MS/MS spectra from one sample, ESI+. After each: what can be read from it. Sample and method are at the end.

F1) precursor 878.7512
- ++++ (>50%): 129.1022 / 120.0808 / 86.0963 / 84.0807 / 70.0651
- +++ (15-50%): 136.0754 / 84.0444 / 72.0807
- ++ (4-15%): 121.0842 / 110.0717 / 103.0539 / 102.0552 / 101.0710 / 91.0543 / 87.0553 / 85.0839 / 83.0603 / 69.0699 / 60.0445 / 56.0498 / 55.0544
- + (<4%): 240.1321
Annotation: Fragments with one fitting formula: 136.0754 C8H10NO+, 129.1022 C6H13N2O+, 120.0808 C8H10N+, 102.0552 C4H8NO2+, 91.0543 C7H7+, 87.0553 C3H7N2O+, 86.0963 C5H12N+, 84.0807 C5H10N+, 84.0444 C4H6NO+, 72.0807 C4H10N+, 70.0651 C4H8N+, 69.0699 C5H9+, 60.0445 C2H6NO+, 56.0498 C3H6N+. RT = 5.3 min

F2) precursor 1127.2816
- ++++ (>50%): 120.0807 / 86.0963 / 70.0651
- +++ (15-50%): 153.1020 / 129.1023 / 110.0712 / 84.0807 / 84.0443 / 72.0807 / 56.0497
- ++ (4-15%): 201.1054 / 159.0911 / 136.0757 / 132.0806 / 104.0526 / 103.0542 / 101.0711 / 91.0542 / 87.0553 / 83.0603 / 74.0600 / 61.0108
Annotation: Fragments with one fitting formula: 159.0911 C10H11N2+, 153.1020 C8H13N2O+, 136.0757 C8H10NO+, 132.0806 C9H10N+, 129.1023 C6H13N2O+, 120.0807 C8H10N+, 110.0712 C5H8N3+, 103.0542 C8H7+, 101.0711 C4H9N2O+, 91.0542 C7H7+, 87.0553 C3H7N2O+, 86.0963 C5H12N+, 84.0807 C5H10N+, 84.0443 C4H6NO+, 83.0603 C4H7N2+, 74.0600 C3H8NO+, 72.0807 C4H10N+, 70.0651 C4H8N+, 56.0497 C3H6N+. RT = 5.1 min

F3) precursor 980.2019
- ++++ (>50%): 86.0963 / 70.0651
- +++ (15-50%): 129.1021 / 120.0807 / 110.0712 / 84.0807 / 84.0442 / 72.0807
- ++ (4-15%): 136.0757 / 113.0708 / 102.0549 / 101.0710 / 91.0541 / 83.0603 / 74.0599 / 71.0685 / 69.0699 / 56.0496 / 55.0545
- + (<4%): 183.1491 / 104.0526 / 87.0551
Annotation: Fragments with one fitting formula: 136.0757 C8H10NO+, 129.1021 C6H13N2O+, 120.0807 C8H10N+, 110.0712 C5H8N3+, 102.0549 C4H8NO2+, 86.0963 C5H12N+, 84.0807 C5H10N+, 84.0442 C4H6NO+, 83.0603 C4H7N2+, 74.0599 C3H8NO+, 72.0807 C4H10N+, 70.0651 C4H8N+, 56.0496 C3H6N+, 55.0545 C4H7+. RT = 5.2 min

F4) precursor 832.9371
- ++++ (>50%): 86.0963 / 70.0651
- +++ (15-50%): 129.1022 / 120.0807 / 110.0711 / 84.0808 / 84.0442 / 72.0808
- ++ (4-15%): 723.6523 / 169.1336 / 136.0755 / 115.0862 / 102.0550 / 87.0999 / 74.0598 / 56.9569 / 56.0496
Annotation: Fragments with one fitting formula: 169.1336 C9H17N2O+, 136.0755 C8H10NO+, 129.1022 C6H13N2O+, 120.0807 C8H10N+, 115.0862 C5H11N2O+, 110.0711 C5H8N3+, 102.0550 C4H8NO2+, 86.0963 C5H12N+, 84.0808 C5H10N+, 84.0442 C4H6NO+, 74.0598 C3H8NO+, 72.0808 C4H10N+, 70.0651 C4H8N+, 56.0496 C3H6N+. RT = 5.1 min

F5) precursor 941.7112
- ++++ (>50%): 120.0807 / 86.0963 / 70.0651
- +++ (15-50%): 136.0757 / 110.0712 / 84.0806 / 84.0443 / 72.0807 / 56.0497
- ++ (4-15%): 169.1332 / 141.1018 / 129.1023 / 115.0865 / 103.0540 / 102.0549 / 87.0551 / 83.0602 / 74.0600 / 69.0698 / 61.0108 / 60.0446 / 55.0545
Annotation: Fragments with one fitting formula: 136.0757 C8H10NO+, 129.1023 C6H13N2O+, 120.0807 C8H10N+, 115.0865 C5H11N2O+, 110.0712 C5H8N3+, 103.0540 C8H7+, 102.0549 C4H8NO2+, 87.0551 C3H7N2O+, 86.0963 C5H12N+, 84.0806 C5H10N+, 84.0443 C4H6NO+, 83.0602 C4H7N2+, 74.0600 C3H8NO+, 72.0807 C4H10N+, 70.0651 C4H8N+, 60.0446 C2H6NO+, 56.0497 C3H6N+, 55.0545 C4H7+. RT = 5.3 min

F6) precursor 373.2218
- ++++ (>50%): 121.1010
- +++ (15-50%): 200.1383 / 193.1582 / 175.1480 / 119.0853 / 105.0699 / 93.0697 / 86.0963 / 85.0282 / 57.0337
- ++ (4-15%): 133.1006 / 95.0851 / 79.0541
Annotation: Mass differences fit C6H12O6 to 193.1582. Fragments with one fitting formula: 133.1006 C10H13+, 121.1010 C9H13+, 119.0853 C9H11+, 105.0699 C8H9+, 95.0851 C7H11+, 93.0697 C7H9+, 86.0963 C5H12N+, 85.0282 C4H5O2+, 79.0541 C6H7+, 57.0337 C3H5O+. RT = 4.5 min

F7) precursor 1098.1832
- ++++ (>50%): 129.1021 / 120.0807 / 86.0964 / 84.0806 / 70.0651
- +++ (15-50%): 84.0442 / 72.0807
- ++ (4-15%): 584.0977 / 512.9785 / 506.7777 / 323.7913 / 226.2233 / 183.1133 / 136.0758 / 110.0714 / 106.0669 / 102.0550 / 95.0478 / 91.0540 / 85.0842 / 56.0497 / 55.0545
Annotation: Fragments with one fitting formula: 136.0758 C8H10NO+, 129.1021 C6H13N2O+, 120.0807 C8H10N+, 110.0714 C5H8N3+, 102.0550 C4H8NO2+, 91.0540 C7H7+, 86.0964 C5H12N+, 84.0806 C5H10N+, 84.0442 C4H6NO+, 72.0807 C4H10N+, 70.0651 C4H8N+, 56.0497 C3H6N+, 55.0545 C4H7+. RT = 5.3 min

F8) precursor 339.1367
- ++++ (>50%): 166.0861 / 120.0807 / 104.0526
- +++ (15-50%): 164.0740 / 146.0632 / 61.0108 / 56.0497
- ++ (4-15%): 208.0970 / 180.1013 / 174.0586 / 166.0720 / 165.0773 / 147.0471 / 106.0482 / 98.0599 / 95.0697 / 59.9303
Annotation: [M+H]+ of C16H22N2O4S; probably N-acetyl-methionyl-phenylalanine, CSCCC(NC(C)=O)C(=O)NC(Cc1ccccc1)C(=O)O or a near isomer. RT = 4.7 min.
Fragment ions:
  56.0497: C3H6N+
  61.0108: C2H5S+
  98.0599: C5H8NO+
  104.0526: C4H10NS+
  120.0807: C8H10N+
  146.0632: C6H12NOS+
  147.0471: C6H11O2S+
  164.0740: C6H14NO2S+
  166.0861: C9H12NO2+
  174.0586: C7H12NO2S+
  180.1013: C10H14NO2+
  208.0970: C11H14NO3+
Chance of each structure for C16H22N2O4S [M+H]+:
  N-acetyl-methionyl-phenylalanine, CSCCC(NC(C)=O)C(=O)NC(Cc1ccccc1)C(=O)O (0.77)
  not listed (0.23)

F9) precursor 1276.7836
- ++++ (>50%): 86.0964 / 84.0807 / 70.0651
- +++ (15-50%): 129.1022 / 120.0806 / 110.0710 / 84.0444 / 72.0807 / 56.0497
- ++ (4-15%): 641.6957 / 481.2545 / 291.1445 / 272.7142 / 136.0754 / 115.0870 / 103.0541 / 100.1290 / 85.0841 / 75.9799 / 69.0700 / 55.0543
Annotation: Fragments with one fitting formula: 136.0754 C8H10NO+, 129.1022 C6H13N2O+, 120.0806 C8H10N+, 115.0870 C5H11N2O+, 110.0710 C5H8N3+, 103.0541 C8H7+, 86.0964 C5H12N+, 84.0807 C5H10N+, 84.0444 C4H6NO+, 72.0807 C4H10N+, 70.0651 C4H8N+, 69.0700 C5H9+, 56.0497 C3H6N+, 55.0543 C4H7+. RT = 4.9 min

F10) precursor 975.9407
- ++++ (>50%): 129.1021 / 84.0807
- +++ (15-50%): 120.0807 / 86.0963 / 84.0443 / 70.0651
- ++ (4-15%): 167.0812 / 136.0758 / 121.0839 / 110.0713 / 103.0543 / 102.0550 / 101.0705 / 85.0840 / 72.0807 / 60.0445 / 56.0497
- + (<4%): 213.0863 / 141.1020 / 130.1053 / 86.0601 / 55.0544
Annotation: Fragments with one fitting formula: 136.0758 C8H10NO+, 129.1021 C6H13N2O+, 120.0807 C8H10N+, 110.0713 C5H8N3+, 102.0550 C4H8NO2+, 86.0963 C5H12N+, 84.0807 C5H10N+, 84.0443 C4H6NO+, 72.0807 C4H10N+, 70.0651 C4H8N+, 56.0497 C3H6N+. RT = 5.2 min

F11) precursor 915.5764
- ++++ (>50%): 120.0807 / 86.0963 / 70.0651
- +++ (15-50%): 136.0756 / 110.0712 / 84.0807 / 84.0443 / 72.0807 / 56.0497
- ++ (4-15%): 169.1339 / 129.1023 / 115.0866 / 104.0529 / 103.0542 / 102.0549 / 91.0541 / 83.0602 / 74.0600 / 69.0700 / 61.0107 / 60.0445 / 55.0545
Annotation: Fragments with one fitting formula: 169.1339 C9H17N2O+, 136.0756 C8H10NO+, 129.1023 C6H13N2O+, 120.0807 C8H10N+, 115.0866 C5H11N2O+, 110.0712 C5H8N3+, 103.0542 C8H7+, 102.0549 C4H8NO2+, 91.0541 C7H7+, 86.0963 C5H12N+, 84.0807 C5H10N+, 84.0443 C4H6NO+, 83.0602 C4H7N2+, 74.0600 C3H8NO+, 72.0807 C4H10N+, 70.0651 C4H8N+, 69.0700 C5H9+, 60.0445 C2H6NO+, 56.0497 C3H6N+, 55.0545 C4H7+. RT = 5.3 min

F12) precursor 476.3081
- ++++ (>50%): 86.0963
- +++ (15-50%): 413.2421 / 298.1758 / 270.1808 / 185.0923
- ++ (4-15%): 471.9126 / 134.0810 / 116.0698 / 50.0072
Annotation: Fragments with one fitting formula: 134.0810 C5H12NO3+, 86.0963 C5H12N+. RT = 4.3 min

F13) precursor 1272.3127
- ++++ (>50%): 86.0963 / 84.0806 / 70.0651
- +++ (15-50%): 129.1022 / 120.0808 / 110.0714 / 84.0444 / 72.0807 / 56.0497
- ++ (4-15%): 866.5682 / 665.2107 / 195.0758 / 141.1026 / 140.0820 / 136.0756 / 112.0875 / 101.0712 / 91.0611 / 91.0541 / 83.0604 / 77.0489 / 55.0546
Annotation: Fragments with one fitting formula: 141.1026 C7H13N2O+, 140.0820 C6H10N3O+, 136.0756 C8H10NO+, 129.1022 C6H13N2O+, 120.0808 C8H10N+, 110.0714 C5H8N3+, 101.0712 C4H9N2O+, 91.0541 C7H7+, 86.0963 C5H12N+, 84.0806 C5H10N+, 84.0444 C4H6NO+, 83.0604 C4H7N2+, 72.0807 C4H10N+, 70.0651 C4H8N+, 56.0497 C3H6N+, 55.0546 C4H7+. RT = 4.9 min

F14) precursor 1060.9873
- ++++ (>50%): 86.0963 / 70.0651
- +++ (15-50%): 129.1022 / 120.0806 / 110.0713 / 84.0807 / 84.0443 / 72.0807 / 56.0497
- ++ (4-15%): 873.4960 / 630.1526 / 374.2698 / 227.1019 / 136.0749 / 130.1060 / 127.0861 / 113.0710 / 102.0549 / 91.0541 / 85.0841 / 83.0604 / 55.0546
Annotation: Fragments with one fitting formula: 129.1022 C6H13N2O+, 127.0861 C6H11N2O+, 120.0806 C8H10N+, 110.0713 C5H8N3+, 102.0549 C4H8NO2+, 91.0541 C7H7+, 86.0963 C5H12N+, 84.0807 C5H10N+, 84.0443 C4H6NO+, 83.0604 C4H7N2+, 72.0807 C4H10N+, 70.0651 C4H8N+, 56.0497 C3H6N+, 55.0546 C4H7+. RT = 5.2 min

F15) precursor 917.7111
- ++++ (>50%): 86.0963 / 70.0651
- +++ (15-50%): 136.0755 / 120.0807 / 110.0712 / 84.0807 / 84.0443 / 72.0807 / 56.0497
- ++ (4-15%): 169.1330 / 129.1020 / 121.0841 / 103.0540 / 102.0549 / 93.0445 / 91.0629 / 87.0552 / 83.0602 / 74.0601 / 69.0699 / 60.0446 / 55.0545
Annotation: Fragments with one fitting formula: 136.0755 C8H10NO+, 129.1020 C6H13N2O+, 120.0807 C8H10N+, 110.0712 C5H8N3+, 103.0540 C8H7+, 102.0549 C4H8NO2+, 87.0552 C3H7N2O+, 86.0963 C5H12N+, 84.0807 C5H10N+, 84.0443 C4H6NO+, 83.0602 C4H7N2+, 74.0601 C3H8NO+, 72.0807 C4H10N+, 70.0651 C4H8N+, 69.0699 C5H9+, 60.0446 C2H6NO+, 56.0497 C3H6N+, 55.0545 C4H7+. RT = 5.3 min

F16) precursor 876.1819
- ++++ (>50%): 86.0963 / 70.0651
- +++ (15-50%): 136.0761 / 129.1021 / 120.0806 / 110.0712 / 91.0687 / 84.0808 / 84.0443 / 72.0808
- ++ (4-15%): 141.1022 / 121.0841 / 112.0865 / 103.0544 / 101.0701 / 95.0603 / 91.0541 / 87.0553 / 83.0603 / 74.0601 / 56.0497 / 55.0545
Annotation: Fragments with one fitting formula: 141.1022 C7H13N2O+, 129.1021 C6H13N2O+, 120.0806 C8H10N+, 112.0865 C5H10N3+, 110.0712 C5H8N3+, 103.0544 C8H7+, 95.0603 C5H7N2+, 91.0541 C7H7+, 87.0553 C3H7N2O+, 86.0963 C5H12N+, 84.0808 C5H10N+, 84.0443 C4H6NO+, 83.0603 C4H7N2+, 74.0601 C3H8NO+, 72.0808 C4H10N+, 70.0651 C4H8N+, 56.0497 C3H6N+, 55.0545 C4H7+. RT = 5.3 min

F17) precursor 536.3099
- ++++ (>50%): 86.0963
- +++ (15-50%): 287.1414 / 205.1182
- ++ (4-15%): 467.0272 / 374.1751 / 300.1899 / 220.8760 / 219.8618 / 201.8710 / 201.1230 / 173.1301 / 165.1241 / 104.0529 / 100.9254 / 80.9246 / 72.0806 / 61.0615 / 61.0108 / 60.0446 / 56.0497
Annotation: Ion C23H46N5O7S+, likely [M+NH4]+ of C23H42N4O7S; structure open. RT = 4.8 min.
Fragment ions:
  56.0497: C3H6N+
  60.0446: C2H6NO+
  61.0108: C2H5S+
  72.0806: C4H10N+
  86.0963: C5H12N+
  104.0529: C4H10NS+
  165.1241: C6H17N2O3+
  201.1230: C9H17N2O3+
  205.1182: C8H17N2O4+
  287.1414: C13H23N2O3S+

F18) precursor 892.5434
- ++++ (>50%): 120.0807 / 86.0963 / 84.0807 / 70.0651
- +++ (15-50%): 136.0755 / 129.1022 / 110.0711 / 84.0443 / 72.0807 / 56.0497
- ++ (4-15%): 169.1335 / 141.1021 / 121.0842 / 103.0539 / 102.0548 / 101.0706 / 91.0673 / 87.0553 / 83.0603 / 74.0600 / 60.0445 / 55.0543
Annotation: Fragments with one fitting formula: 169.1335 C9H17N2O+, 141.1021 C7H13N2O+, 136.0755 C8H10NO+, 129.1022 C6H13N2O+, 120.0807 C8H10N+, 110.0711 C5H8N3+, 103.0539 C8H7+, 102.0548 C4H8NO2+, 101.0706 C4H9N2O+, 87.0553 C3H7N2O+, 86.0963 C5H12N+, 84.0807 C5H10N+, 84.0443 C4H6NO+, 83.0603 C4H7N2+, 74.0600 C3H8NO+, 72.0807 C4H10N+, 70.0651 C4H8N+, 60.0445 C2H6NO+, 56.0497 C3H6N+, 55.0543 C4H7+. RT = 5.3 min

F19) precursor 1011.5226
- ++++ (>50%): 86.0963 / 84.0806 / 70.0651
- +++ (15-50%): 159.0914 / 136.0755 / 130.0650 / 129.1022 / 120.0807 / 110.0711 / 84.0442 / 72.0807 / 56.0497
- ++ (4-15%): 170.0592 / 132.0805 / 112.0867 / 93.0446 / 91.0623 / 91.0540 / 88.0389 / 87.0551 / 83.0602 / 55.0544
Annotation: Fragments with one fitting formula: 159.0914 C10H11N2+, 136.0755 C8H10NO+, 132.0805 C9H10N+, 130.0650 C9H8N+, 129.1022 C6H13N2O+, 120.0807 C8H10N+, 112.0867 C5H10N3+, 110.0711 C5H8N3+, 93.0446 C5H5N2+, 91.0540 C7H7+, 88.0389 C3H6NO2+, 87.0551 C3H7N2O+, 86.0963 C5H12N+, 84.0806 C5H10N+, 84.0442 C4H6NO+, 83.0602 C4H7N2+, 72.0807 C4H10N+, 70.0651 C4H8N+, 56.0497 C3H6N+, 55.0544 C4H7+. RT = 4.8 min

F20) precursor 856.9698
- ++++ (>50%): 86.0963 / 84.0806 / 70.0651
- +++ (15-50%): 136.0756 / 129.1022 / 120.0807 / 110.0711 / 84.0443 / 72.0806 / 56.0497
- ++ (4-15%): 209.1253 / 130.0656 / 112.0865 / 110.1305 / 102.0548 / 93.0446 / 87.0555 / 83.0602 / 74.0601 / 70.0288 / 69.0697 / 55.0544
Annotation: Fragments with one fitting formula: 136.0756 C8H10NO+, 129.1022 C6H13N2O+, 120.0807 C8H10N+, 112.0865 C5H10N3+, 110.0711 C5H8N3+, 102.0548 C4H8NO2+, 93.0446 C5H5N2+, 87.0555 C3H7N2O+, 86.0963 C5H12N+, 84.0806 C5H10N+, 84.0443 C4H6NO+, 83.0602 C4H7N2+, 74.0601 C3H8NO+, 72.0806 C4H10N+, 70.0651 C4H8N+, 70.0288 C3H4NO+, 69.0697 C5H9+, 56.0497 C3H6N+, 55.0544 C4H7+. RT = 5.2 min

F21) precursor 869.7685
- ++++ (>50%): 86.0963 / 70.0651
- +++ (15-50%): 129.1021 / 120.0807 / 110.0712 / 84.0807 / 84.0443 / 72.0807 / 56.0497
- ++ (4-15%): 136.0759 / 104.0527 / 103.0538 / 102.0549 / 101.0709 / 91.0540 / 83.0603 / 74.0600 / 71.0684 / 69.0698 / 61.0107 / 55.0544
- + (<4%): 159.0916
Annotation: Fragments with one fitting formula: 136.0759 C8H10NO+, 129.1021 C6H13N2O+, 120.0807 C8H10N+, 110.0712 C5H8N3+, 102.0549 C4H8NO2+, 101.0709 C4H9N2O+, 86.0963 C5H12N+, 84.0807 C5H10N+, 84.0443 C4H6NO+, 74.0600 C3H8NO+, 72.0807 C4H10N+, 70.0651 C4H8N+, 69.0698 C5H9+, 56.0497 C3H6N+, 55.0544 C4H7+. RT = 5.2 min

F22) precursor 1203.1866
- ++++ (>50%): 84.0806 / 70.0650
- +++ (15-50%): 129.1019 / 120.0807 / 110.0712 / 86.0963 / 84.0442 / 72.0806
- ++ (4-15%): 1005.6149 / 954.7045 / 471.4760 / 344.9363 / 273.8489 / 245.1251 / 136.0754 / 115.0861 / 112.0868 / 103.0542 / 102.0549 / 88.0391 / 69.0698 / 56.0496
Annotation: Fragments with one fitting formula: 136.0754 C8H10NO+, 129.1019 C6H13N2O+, 120.0807 C8H10N+, 110.0712 C5H8N3+, 103.0542 C8H7+, 102.0549 C4H8NO2+, 88.0391 C3H6NO2+, 86.0963 C5H12N+, 84.0806 C5H10N+, 84.0442 C4H6NO+, 72.0806 C4H10N+, 70.0650 C4H8N+, 69.0698 C5H9+, 56.0496 C3H6N+. RT = 4.9 min

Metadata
Organism: Mus musculus
Mass spectrometer: Q Exactive
Material: kidney
Extract: 70% methanol
Genotype: wild type
Title: BAAT knockout mouse metabolome
